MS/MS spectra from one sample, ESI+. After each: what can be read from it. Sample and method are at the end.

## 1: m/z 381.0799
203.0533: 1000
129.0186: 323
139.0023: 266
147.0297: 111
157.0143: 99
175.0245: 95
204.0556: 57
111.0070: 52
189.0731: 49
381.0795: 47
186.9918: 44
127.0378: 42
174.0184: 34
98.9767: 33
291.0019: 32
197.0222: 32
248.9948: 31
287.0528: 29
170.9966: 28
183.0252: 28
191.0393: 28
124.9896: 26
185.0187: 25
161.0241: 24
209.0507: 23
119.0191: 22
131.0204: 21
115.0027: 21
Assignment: Tentative composition C15H18NaO10+. A better scan would help confirm this. Estimated probability 0.66. RT 19 s.
Peak assignments: 381.0795 C15H18NaO10+ (precursor) | 203.0533 C6H12NaO6+ | 175.0245 C6H7O6+ | 157.0143 C6H5O5+ | 147.0297 C5H7O5+ | 129.0186 C5H5O4+ | 111.0070 C5H3O3+

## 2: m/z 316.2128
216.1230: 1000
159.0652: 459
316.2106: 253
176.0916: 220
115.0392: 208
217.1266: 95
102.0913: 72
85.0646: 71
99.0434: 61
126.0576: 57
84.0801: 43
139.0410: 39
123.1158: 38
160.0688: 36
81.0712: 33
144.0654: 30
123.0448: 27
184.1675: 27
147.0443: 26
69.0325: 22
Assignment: [M+H]+ of C16H29NO5; best candidate, uncertain: COC(=O)CCC(=O)OCCN1C(C)(C)CC(O)CC1(C)C. Estimated probability 0.65. RT 192 s.
Ranked candidates for C16H29NO5 [M+H]+: 0.65 COC(=O)CCC(=O)OCCN1C(C)(C)CC(O)CC1(C)C | 0.06 C=C(CC(=O)OC)OOCCN1C(C)(C)CC(O)CC1(C)C | 0.03 COC(=O)CCC(=O)OCCN1C(C)(C)CCC(O)C1(C)C | 0.26 other
Peak assignments: 316.2106 C16H30NO5+ (precursor) | 216.1230 C10H18NO4+ | 176.0916 C7H14NO4+ | 159.0652 C7H11O4+ | 115.0392 C5H7O3+ | 102.0913 C5H12NO+ | 99.0434 C5H7O2+ | 85.0646 C5H9O+ | 84.0801 C5H10N+

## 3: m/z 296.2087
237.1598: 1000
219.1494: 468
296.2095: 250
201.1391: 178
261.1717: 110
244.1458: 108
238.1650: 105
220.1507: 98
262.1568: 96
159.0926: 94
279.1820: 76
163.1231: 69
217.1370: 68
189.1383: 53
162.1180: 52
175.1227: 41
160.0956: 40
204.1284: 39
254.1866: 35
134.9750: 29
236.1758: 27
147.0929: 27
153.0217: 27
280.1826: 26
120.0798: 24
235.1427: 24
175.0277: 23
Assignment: Tentative composition C14H26N5O2+. Estimated probability 0.51. RT 193 s.
Peak assignments: 296.2095 C14H26N5O2+ (precursor) | 279.1820 C14H23N4O2+ | 261.1717 C14H21N4O+ | 237.1598 C13H21N2O2+ | 219.1494 C13H19N2O+ | 201.1391 C13H17N2+ | 189.1383 C12H17N2+ | 175.1227 C11H15N2+ | 163.1231 C10H15N2+ | 159.0926 C10H11N2+

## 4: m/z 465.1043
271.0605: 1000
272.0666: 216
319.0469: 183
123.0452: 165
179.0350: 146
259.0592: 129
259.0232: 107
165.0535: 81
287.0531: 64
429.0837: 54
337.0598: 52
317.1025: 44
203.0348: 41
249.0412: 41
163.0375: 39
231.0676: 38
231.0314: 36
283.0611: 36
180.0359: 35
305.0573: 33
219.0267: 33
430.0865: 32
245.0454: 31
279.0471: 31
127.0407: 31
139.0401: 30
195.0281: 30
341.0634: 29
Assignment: Ion formula C21H21O12+; adduct and structure open. A better scan would help confirm this. Estimated probability 0.98. RT 196 s.
Peak assignments: 429.0837 C21H17O10+ | 317.1025 C17H17O6+ | 271.0605 C15H11O5+ | 259.0232 C13H7O6+ | 203.0348 C11H7O4+ | 179.0350 C9H7O4+ | 123.0452 C7H7O2+

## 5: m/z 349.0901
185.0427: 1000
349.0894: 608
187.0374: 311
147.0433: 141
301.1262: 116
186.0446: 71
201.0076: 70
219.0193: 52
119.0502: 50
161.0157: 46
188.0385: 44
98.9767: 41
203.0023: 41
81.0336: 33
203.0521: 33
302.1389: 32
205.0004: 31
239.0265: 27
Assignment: Tentatively O=C(O)C=Cc1ccc(OC2OC(CO)C(O)C(O)C2O)cc1 or a related isomer (C15H18O8, [M+Na]+). A better scan would help confirm this. Estimated probability 0.54. RT 198 s.
Ranked candidates for C15H18O8 [M+Na]+: 0.24 O=C(O)C=Cc1ccc(OC2OC(CO)C(O)C(O)C2O)cc1 | 0.09 Coumaroyl Hexoside, O=C(C=Cc1ccc(O)cc1)OC1OC(CO)C(O)C(O)C1O | 0.05 O=C(O)C=Cc1ccccc1OC1OC(CO)C(O)C(O)C1O | 0.04 O=C(C=Cc1ccccc1O)OC1OC(CO)C(O)C(O)C1O | 0.58 other
Peak assignments: 349.0894 C15H18NaO8+ (precursor) | 187.0374 C9H8NaO3+ | 185.0427 C6H10NaO5+ | 147.0433 C9H7O2+ | 119.0502 C8H7O+

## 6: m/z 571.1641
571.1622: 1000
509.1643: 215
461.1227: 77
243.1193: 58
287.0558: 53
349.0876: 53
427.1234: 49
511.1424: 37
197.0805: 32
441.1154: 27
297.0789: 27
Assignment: Tentative composition C23H32NaO15+. Estimated probability 0.86. RT 204 s.
Peak assignments: 571.1622 C23H32NaO15+ (precursor) | 511.1424 C21H28NaO13+ | 509.1643 C22H30NaO12+ | 297.0789 C8H18NaO10+ | 287.0558 C15H11O6+ | 197.0805 C10H13O4+

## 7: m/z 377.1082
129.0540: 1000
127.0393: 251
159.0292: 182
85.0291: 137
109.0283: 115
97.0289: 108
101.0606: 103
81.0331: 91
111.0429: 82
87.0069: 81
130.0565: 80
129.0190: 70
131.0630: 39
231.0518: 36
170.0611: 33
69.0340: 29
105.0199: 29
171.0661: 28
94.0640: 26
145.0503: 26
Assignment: Tentatively Furaneol 4-(6-malonylglucoside), CC1=C(OC2OC(COC(=O)CC(=O)O)C(O)C(O)C2O)C(=O)C(C)O1 or a related isomer (C15H20O11, [M+H]+). Estimated probability 0.54. RT 205 s.
Ranked candidates for C15H20O11 [M+H]+: 0.54 Furaneol 4-(6-malonylglucoside), CC1=C(OC2OC(COC(=O)CC(=O)O)C(O)C(O)C2O)C(=O)C(C)O1 | 0.05 CC1=C(OC2OC(COC(=O)CC(=O)O)C(O)C(O)C2O)OC(C)C1=O | 0.41 other
Peak assignments: 159.0292 C6H7O5+ | 129.0540 C6H9O3+ | 129.0190 C5H5O4+ | 127.0393 C6H7O3+ | 109.0283 C6H5O2+ | 101.0606 C5H9O2+ | 97.0289 C5H5O2+ | 87.0069 C3H3O3+ | 85.0291 C4H5O2+ | 81.0331 C5H5O+

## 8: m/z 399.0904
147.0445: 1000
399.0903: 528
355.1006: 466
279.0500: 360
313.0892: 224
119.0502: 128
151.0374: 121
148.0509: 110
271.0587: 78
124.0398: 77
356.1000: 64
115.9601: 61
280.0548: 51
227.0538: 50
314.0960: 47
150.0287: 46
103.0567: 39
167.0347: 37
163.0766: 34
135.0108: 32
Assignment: Likely formula C15H20O11 ([M+Na]+, ion C15H20NaO11+). Estimated probability 0.80. RT 206 s.
Ranked candidates for C15H20O11 [M+Na]+: 0.49 Furaneol 4-(6-malonylglucoside), CC1=C(OC2OC(COC(=O)CC(=O)O)C(O)C(O)C2O)C(=O)C(C)O1 | 0.51 other
Peak assignments: 399.0903 C15H20NaO11+ (precursor) | 355.1006 C14H20NaO9+ | 313.0892 C12H18NaO8+ | 279.0500 C13H11O7+ | 227.0538 C8H12NaO6+ | 151.0374 C6H8NaO3+ | 147.0445 C9H7O2+ | 119.0502 C8H7O+

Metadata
Source given for the study: food metagenome
Instrument: maXis
Preparation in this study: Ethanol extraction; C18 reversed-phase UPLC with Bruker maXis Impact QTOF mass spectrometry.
Sample metadata: material: food; extract: ethanol; method: C18 RP-UPLC, Bruker maXis Impact QTOF
Study: ONR - Human Diet - QTOF
